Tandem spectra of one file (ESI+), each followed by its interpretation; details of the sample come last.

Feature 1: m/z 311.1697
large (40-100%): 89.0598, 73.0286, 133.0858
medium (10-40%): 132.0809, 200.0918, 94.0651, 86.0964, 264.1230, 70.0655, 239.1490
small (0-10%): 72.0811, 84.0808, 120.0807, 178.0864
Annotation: Fragments with one fitting formula: 133.0858 C6H13O3+, 132.0809 C9H10N+, 120.0807 C8H10N+, 94.0651 C6H8N+, 89.0598 C4H9O2+, 86.0964 C5H12N+, 84.0808 C5H10N+, 73.0286 C3H5O2+, 72.0811 C4H10N+, 70.0655 C4H8N+. Possible markers: 133.0858 (polyethylene glycol unit), 89.0598 (polyethylene glycol unit). Eluted at 106 s.

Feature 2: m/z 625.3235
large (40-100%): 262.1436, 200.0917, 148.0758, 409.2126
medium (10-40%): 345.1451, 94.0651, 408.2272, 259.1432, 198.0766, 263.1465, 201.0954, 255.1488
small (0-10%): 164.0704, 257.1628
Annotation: Fragments with one fitting formula: 94.0651 C6H8N+. Eluted at 141 s.

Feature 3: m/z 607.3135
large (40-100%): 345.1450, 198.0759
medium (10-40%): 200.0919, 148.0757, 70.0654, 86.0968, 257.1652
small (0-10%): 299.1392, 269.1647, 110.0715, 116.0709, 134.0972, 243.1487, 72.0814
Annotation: Fragments with one fitting formula: 134.0972 C9H12N+, 116.0709 C5H10NO2+, 86.0968 C5H12N+, 72.0814 C4H10N+, 70.0654 C4H8N+. Possible markers: 86.0968 (leucine or isoleucine immonium), 70.0654 (proline immonium). Eluted at 112 s.

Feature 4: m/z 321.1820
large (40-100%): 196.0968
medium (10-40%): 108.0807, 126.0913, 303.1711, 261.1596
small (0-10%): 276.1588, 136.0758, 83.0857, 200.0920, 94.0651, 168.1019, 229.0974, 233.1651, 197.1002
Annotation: Tentative composition C17H25N2O4+. Eluted at 135 s.
Peaks: m/z 303.1711 C17H23N2O3+ (H2O lost); m/z 276.1588 C16H22NO3+ (CH3NO lost); m/z 261.1596 C15H21N2O2+ (C2H4O2 lost); m/z 233.1651 C14H21N2O+ (C3H4O3 lost); m/z 200.0920 C9H14NO4+; m/z 196.0968 C10H14NO3+; m/z 168.1019 C9H14NO2+; m/z 136.0758 C8H10NO+; m/z 126.0913 C7H12NO+; m/z 108.0807 C7H10N+; m/z 94.0651 C6H8N+; m/z 83.0857 C6H11+

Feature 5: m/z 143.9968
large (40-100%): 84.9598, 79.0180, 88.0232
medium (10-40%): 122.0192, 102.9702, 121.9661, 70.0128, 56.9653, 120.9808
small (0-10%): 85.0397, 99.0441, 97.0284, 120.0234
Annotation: Fragments with one fitting formula: 97.0284 C5H5O2+, 79.0180 C5H3O+. Eluted at 136 s.

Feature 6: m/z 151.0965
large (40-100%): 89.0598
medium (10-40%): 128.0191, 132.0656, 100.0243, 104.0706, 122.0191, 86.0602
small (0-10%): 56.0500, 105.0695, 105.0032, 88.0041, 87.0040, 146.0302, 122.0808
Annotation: Likely formula C6H14O4 ([M+H]+, ion C6H15O4+). Eluted at 119 s.

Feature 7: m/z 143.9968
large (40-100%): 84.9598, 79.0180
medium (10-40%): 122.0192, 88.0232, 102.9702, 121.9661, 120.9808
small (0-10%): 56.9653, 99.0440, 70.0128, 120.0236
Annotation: Likely inorganic or metal-containing ion. A better scan would help confirm this. Eluted at 120 s.

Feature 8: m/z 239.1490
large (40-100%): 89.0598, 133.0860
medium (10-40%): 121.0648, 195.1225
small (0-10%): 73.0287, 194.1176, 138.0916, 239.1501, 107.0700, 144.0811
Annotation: [M+H]+ of C10H22O6, probably pentaethylene glycol, OCCOCCOCCOCCOCCO. Eluted at 111 s.
Candidates for C10H22O6 [M+H]+, with the chance of each: pentaethylene glycol, OCCOCCOCCOCCOCCO, p=85%; something else, p=15%
Peaks: m/z 239.1501 C10H23O6+ (precursor); m/z 195.1225 C8H19O5+ (C2H4O lost); m/z 133.0860 C6H13O3+ (piece *CCOCCOCCO); m/z 121.0648 C8H9O+; m/z 107.0700 C4H11O3+ (piece *OCCOCCO); m/z 89.0598 C4H9O2+ (piece *CCOCCO); m/z 73.0287 C3H5O2+

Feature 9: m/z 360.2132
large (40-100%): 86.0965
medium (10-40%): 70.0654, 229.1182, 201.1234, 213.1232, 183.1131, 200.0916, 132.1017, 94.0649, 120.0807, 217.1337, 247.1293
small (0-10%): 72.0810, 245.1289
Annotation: [M+H]+ of C16H29N3O6; a weak lead is Leu-Asp-Ile, CCC(C)C(NC(=O)C(CC(=O)O)NC(=O)C(N)CC(C)C)C(=O)O or something close to it. Eluted at 120 s.
Candidates for C16H29N3O6 [M+H]+, with the chance of each: Ile-Asp-Ile, CCC(C)C(N)C(=O)NC(CC(=O)O)C(=O)NC(C(=O)O)C(C)CC, p=13%; Leu-Asp-Ile, CCC(C)C(NC(=O)C(CC(=O)O)NC(=O)C(N)CC(C)C)C(=O)O, p=8%; Ile-Asp-Leu, CCC(C)C(N)C(=O)NC(CC(=O)O)C(=O)NC(CC(C)C)C(=O)O, p=6%; Leu-Asp-Leu, CC(C)CC(N)C(=O)NC(CC(=O)O)C(=O)NC(CC(C)C)C(=O)O, p=6%; something else, p=67%
Peaks: m/z 247.1293 C10H19N2O5+; m/z 245.1289 C14H17N2O2+; m/z 229.1182 C10H17N2O4+; m/z 217.1337 C13H17N2O+; m/z 213.1232 C10H17N2O3+; m/z 201.1234 C9H17N2O3+; m/z 200.0916 C9H14NO4+; m/z 183.1131 C9H15N2O2+; m/z 132.1017 C6H14NO2+; m/z 120.0807 C8H10N+; m/z 94.0649 C6H8N+; m/z 86.0965 C5H12N+; m/z 72.0810 C4H10N+; m/z 70.0654 C4H8N+

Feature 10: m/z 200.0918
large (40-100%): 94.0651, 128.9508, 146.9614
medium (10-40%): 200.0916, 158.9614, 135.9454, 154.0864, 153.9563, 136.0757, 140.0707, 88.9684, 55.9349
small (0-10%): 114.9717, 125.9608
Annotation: Ion formula C9H14NO4+; adduct and structure open. A better scan would help confirm this. Some main peaks are unassigned, so the spectrum may be mixed. Eluted at 106 s.

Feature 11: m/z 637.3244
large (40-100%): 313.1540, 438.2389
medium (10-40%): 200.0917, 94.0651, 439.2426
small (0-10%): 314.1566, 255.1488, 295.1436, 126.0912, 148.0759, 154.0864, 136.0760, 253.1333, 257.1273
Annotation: Fragments with one fitting formula: 154.0864 C8H12NO2+, 126.0912 C7H12NO+, 94.0651 C6H8N+. Eluted at 139 s.

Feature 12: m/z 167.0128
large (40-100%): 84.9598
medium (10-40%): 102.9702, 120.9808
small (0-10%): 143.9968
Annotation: Likely inorganic or metal-containing ion. Eluted at 127 s.

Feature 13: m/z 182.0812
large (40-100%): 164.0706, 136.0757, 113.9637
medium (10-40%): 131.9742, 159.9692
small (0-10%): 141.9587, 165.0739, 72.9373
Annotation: Likely formula C9H11NO3 ([M+H]+, ion C9H12NO3+). Eluted at 133 s.
Peaks: m/z 164.0706 C9H10NO2+ (H2O lost); m/z 136.0757 C8H10NO+ (CH2O2 lost)

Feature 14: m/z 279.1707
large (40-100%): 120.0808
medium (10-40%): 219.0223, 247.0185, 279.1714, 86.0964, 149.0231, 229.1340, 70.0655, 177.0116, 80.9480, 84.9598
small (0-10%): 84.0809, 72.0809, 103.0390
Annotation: Likely formula C15H22N2O3 ([M+H]+, ion C15H23N2O3+). Eluted at 110 s.
Peaks: m/z 279.1714 C15H23N2O3+ (precursor); m/z 229.1340 C14H17N2O+ (CH6O2 lost); m/z 149.0231 C8H5O3+; m/z 120.0808 C8H10N+; m/z 103.0390 C4H7O3+; m/z 86.0964 C5H12N+; m/z 84.0809 C5H10N+; m/z 72.0809 C4H10N+; m/z 70.0655 C4H8N+

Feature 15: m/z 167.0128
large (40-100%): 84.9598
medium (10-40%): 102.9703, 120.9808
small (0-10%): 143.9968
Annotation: Likely inorganic or metal-containing ion. Eluted at 138 s.

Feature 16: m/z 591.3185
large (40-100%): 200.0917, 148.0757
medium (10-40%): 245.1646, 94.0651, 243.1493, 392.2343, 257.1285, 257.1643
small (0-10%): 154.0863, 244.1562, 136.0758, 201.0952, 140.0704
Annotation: Likely formula C33H42N4O6 ([M+H]+, ion C33H43N4O6+). Likely class: Tetrapyrroles and derivatives. Eluted at 147 s.
Peaks: m/z 392.2343 C24H30N3O2+; m/z 257.1643 C16H21N2O+; m/z 257.1285 C15H17N2O2+; m/z 245.1646 C15H21N2O+; m/z 243.1493 C15H19N2O+; m/z 200.0917 C9H14NO4+; m/z 154.0863 C8H12NO2+; m/z 148.0757 C9H10NO+; m/z 140.0704 C7H10NO2+; m/z 136.0758 C8H10NO+; m/z 94.0651 C6H8N+

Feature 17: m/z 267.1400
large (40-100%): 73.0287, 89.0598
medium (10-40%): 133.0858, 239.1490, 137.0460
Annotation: Fragments with one fitting formula: 89.0598 C4H9O2+, 73.0287 C3H5O2+. Possible markers: 89.0598 (polyethylene glycol unit). Eluted at 108 s.

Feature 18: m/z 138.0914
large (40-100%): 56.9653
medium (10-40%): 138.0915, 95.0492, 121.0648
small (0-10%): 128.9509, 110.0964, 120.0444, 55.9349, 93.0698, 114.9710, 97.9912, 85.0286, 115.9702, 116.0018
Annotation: Ion formula C8H12NO+; adduct and structure open. A better scan would help confirm this. Some main peaks are unassigned, so the spectrum may be mixed. Eluted at 104 s.

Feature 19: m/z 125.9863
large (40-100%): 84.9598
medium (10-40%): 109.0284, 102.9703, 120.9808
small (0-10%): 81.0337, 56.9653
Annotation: Likely calcium adduct ion: CaC3H4NO2+. Eluted at 125 s.

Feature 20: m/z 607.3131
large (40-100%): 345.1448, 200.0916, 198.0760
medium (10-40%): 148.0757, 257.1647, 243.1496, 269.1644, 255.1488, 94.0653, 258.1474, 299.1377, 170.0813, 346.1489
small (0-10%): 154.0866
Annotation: [M+H]+ of C33H42N4O7; a weak lead is C=CC1=C(C)C(Cc2[nH]c(Cc3[nH]c(C=C4NC(=O)C(C)C4CC)c(C)c3CC(O)C(=O)O)c(CCC(=O)O)c2C)NC1=O or something close to it. A better scan would help confirm this. Eluted at 124 s.
Peaks: m/z 345.1448 C18H21N2O5+; m/z 299.1377 C17H19N2O3+; m/z 269.1644 C17H21N2O+; m/z 257.1647 C16H21N2O+; m/z 255.1488 C16H19N2O+; m/z 243.1496 C15H19N2O+; m/z 200.0916 C9H14NO4+; m/z 198.0760 C9H12NO4+; m/z 170.0813 C8H12NO3+; m/z 154.0866 C8H12NO2+; m/z 148.0757 C9H10NO+; m/z 94.0653 C6H8N+

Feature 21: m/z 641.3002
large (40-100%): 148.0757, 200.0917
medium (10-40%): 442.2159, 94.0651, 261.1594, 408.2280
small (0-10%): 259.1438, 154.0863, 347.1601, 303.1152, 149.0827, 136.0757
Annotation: Fragments with one fitting formula: 154.0863 C8H12NO2+, 94.0651 C6H8N+. Eluted at 139 s.

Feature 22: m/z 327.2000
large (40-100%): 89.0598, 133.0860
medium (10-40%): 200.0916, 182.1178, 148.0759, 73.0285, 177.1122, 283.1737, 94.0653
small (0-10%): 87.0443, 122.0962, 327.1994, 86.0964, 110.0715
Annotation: [M+H]+ of C14H30O8; best candidate, uncertain: heptaethylene glycol, OCCOCCOCCOCCOCCOCCOCCO. A better scan would help confirm this. Eluted at 113 s.
Candidates for C14H30O8 [M+H]+, with the chance of each: heptaethylene glycol, OCCOCCOCCOCCOCCOCCOCCO, p=52%; something else, p=48%
Peaks: m/z 327.1994 C14H31O8+ (precursor); m/z 177.1122 C8H17O4+; m/z 133.0860 C6H13O3+; m/z 89.0598 C4H9O2+; m/z 87.0443 C4H7O2+; m/z 73.0285 C3H5O2+

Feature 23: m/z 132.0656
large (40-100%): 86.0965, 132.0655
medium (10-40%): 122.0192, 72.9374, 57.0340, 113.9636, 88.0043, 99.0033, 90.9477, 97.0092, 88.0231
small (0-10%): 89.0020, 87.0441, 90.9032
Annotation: Tentative composition C5H10NO3+. Possibly formed in the source. Some main peaks are unassigned, so the spectrum may be mixed. Eluted at 107 s.

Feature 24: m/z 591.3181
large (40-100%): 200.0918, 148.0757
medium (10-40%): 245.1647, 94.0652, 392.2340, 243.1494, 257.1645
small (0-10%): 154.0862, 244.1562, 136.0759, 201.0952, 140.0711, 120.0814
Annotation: Likely formula C33H42N4O6 ([M+H]+, ion C33H43N4O6+). Eluted at 136 s.
Peaks: m/z 392.2340 C24H30N3O2+; m/z 257.1645 C16H21N2O+; m/z 245.1647 C15H21N2O+; m/z 243.1494 C15H19N2O+; m/z 200.0918 C9H14NO4+; m/z 154.0862 C8H12NO2+; m/z 148.0757 C9H10NO+; m/z 140.0711 C7H10NO2+; m/z 136.0759 C8H10NO+; m/z 120.0814 C8H10N+; m/z 94.0652 C6H8N+

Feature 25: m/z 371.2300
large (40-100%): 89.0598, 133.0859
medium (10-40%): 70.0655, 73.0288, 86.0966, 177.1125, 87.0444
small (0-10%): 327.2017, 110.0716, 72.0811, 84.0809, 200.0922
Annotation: Fragments with one fitting formula: 133.0859 C6H13O3+, 89.0598 C4H9O2+, 87.0444 C4H7O2+, 86.0966 C5H12N+, 84.0809 C5H10N+, 73.0288 C3H5O2+, 72.0811 C4H10N+, 70.0655 C4H8N+. Possible markers: 133.0859 (polyethylene glycol unit), 89.0598 (polyethylene glycol unit). Eluted at 112 s.

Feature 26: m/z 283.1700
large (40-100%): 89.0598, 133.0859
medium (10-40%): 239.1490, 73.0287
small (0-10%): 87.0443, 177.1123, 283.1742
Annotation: Fragments with one fitting formula: 133.0859 C6H13O3+, 89.0598 C4H9O2+, 87.0443 C4H7O2+, 73.0287 C3H5O2+. Possible markers: 133.0859 (polyethylene glycol unit), 89.0598 (polyethylene glycol unit). Eluted at 116 s.

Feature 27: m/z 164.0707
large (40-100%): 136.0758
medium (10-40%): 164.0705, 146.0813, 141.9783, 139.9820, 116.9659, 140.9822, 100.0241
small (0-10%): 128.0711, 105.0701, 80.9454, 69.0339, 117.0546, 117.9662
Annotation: Ion formula C9H10NO2+; adduct and structure open. A better scan would help confirm this. Eluted at 123 s.

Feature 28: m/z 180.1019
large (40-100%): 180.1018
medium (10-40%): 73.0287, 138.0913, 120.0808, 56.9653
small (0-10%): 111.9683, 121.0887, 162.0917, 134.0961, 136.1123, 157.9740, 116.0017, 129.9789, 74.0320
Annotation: Tentative composition C10H14NO2+. Eluted at 121 s.
Peaks: m/z 180.1018 C10H14NO2+ (precursor); m/z 162.0917 C10H12NO+ (H2O lost); m/z 138.0913 C8H12NO+ (C2H2O lost); m/z 136.1123 C9H14N+ (CO2 lost); m/z 134.0961 C9H12N+ (CH2O2 lost); m/z 121.0887 C8H11N+•; m/z 120.0808 C8H10N+ (C2H4O2 lost); m/z 73.0287 C3H5O2+

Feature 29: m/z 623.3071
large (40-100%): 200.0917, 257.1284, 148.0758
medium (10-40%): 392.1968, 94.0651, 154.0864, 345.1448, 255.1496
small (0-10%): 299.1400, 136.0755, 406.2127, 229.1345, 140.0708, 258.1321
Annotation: Likely formula C33H42N4O8 ([M+H]+, ion C33H43N4O8+). A better scan would help confirm this. Eluted at 143 s.
Peaks: m/z 406.2127 C24H28N3O3+; m/z 392.1968 C23H26N3O3+; m/z 345.1448 C18H21N2O5+; m/z 299.1400 C17H19N2O3+; m/z 257.1284 C15H17N2O2+; m/z 255.1496 C16H19N2O+; m/z 229.1345 C14H17N2O+; m/z 200.0917 C9H14NO4+; m/z 154.0864 C8H12NO2+; m/z 148.0758 C9H10NO+; m/z 140.0708 C7H10NO2+; m/z 136.0755 C8H10NO+; m/z 94.0651 C6H8N+

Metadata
Source given for the study: environmental samples
Instrument: Q Exactive
Preparation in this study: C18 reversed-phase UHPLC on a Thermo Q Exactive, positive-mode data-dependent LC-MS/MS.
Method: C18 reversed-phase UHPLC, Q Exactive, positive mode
Study: EMP 500 Metabolomics
